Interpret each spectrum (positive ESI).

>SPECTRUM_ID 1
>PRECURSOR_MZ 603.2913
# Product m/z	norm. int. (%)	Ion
155.0098	100	C3H8O5P+
287.2369	36	C20H31O+
269.2249	22	C20H29+
361.2751	20	C23H37O3+
133.1009	19	C10H13+
189.1634	18	C14H21+
105.0700	15	C8H9+
203.1779	15	C15H23+
98.9860	14
189.0738	14
185.1334	12	C14H17+
119.0847	11	C9H11+
171.1149	11
175.1487	9	C13H19+
131.0859	9	C10H11+
259.2412	9	C19H31+
91.0558	8
288.2405	8
147.1163	8	C11H15+
149.0947	7
107.0880	7
270.2313	7
245.2239	7
184.0713	7
135.1191	7
143.0839	6
161.1309	6
199.1517	6
Call: Best ion formula, uncertain: C29H48O11P+. It comes off at 363 s.

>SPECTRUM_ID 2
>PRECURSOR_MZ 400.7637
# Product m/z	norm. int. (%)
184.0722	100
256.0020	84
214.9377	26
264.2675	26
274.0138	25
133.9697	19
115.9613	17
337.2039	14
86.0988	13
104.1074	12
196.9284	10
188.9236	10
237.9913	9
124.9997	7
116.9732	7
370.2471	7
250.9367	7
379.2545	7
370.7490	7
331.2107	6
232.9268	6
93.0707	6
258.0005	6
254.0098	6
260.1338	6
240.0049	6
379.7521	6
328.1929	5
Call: Fragments with one fitting formula: 104.1074 C5H14NO+, 93.0707 C7H9+. It comes off at 735 s.

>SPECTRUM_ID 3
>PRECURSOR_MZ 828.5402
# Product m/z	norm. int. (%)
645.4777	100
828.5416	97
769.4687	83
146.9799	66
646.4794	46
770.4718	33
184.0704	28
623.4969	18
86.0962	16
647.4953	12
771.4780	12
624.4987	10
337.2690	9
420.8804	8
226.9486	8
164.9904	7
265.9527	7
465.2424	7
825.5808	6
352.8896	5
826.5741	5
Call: Losses from the precursor: C3H9N to 769.4687. Fragments with one fitting formula: 86.0962 C5H12N+. It comes off at 642 s.

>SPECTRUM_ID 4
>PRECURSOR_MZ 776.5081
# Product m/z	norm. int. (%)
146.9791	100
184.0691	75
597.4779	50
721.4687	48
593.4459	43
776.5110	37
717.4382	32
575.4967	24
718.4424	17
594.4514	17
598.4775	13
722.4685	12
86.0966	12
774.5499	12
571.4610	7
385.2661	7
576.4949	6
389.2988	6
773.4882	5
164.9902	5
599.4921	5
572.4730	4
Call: Losses from the precursor: C3H9N to 717.4382. Fragments with one fitting formula: 86.0966 C5H12N+. It comes off at 601 s.

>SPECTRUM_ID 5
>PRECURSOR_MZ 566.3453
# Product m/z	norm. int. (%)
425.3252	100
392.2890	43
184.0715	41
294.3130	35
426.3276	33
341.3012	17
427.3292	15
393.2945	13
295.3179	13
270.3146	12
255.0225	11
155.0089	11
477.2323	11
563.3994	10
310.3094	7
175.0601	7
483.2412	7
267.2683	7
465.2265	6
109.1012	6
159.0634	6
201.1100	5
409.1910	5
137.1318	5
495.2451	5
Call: Losses from the precursor: C2H8NO4P to 425.3252. Fragments with one fitting formula: 109.1012 C8H13+. It comes off at 437 s.

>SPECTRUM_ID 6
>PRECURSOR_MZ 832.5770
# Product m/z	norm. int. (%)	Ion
184.0719	100
832.5818	22	C46H84NNaO8P+ precursor
649.5144	17
773.5081	15	C43H75NaO8P+
146.9807	12	C2H5NaO4P+
650.5192	7
774.5103	7
185.0759	6
830.5496	6
Call: Best ion formula, uncertain: C46H84NNaO8P+. It comes off at 456 s.

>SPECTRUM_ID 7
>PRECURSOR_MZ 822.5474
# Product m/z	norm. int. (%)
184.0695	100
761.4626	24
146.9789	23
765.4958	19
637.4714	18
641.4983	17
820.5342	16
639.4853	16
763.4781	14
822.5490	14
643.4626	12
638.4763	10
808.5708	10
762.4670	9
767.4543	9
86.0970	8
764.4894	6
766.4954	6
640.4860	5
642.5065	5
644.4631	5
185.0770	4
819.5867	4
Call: Losses from the precursor: C3H9N to 763.4781. Fragments with one fitting formula: 86.0970 C5H12N+. It comes off at 590 s.

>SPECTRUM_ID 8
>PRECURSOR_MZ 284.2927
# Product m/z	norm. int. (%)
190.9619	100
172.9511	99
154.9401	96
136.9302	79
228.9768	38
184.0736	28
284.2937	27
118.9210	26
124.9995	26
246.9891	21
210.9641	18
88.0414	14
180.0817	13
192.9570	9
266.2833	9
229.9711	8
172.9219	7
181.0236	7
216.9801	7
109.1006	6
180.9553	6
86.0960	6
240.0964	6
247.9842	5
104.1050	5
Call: Best ion formula, uncertain: C18H38NO+. Much of the strong signal is not assigned to this ion. It comes off at 414 s.

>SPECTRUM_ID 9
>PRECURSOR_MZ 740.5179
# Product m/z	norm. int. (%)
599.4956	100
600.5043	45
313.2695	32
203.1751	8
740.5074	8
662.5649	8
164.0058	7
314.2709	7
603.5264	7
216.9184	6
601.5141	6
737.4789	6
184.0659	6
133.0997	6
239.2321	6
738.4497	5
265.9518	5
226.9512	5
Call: Composition C41H75NO8P+; not identified further. Likely class: Glycerophospholipids. A better scan would help confirm this. It comes off at 647 s.

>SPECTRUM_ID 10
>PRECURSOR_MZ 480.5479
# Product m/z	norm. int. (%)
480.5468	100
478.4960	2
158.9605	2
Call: Best ion formula, uncertain: C33H70N+. A better scan would help confirm this. It comes off at 718 s.

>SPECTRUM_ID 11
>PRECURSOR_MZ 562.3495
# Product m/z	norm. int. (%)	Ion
184.0738	100
104.1076	28	C5H14NO+
544.3413	18	C28H51NO7P+
542.3279	9
545.3491	9
526.3349	5
185.0776	5
Call: Likely the lipid PC 20:2 (C28H52NO8P, [M+H]+). It comes off at 332 s.

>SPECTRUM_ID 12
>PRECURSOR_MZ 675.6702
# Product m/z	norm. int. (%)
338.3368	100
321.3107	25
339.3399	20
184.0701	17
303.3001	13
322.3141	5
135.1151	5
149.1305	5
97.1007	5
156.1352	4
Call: Best ion formula, uncertain: C44H87N2O2+. Another ion of the same compound would help confirm this. Much of the strong signal is not assigned to this ion. It comes off at 549 s.

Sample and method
Source: Mus musculus
Instrument: impact
Preparation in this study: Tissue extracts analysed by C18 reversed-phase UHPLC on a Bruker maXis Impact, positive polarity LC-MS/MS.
This injection: material: uterus; treatment: GBS colonization; method: C18 RP-UHPLC positive maXis Impact
Accession: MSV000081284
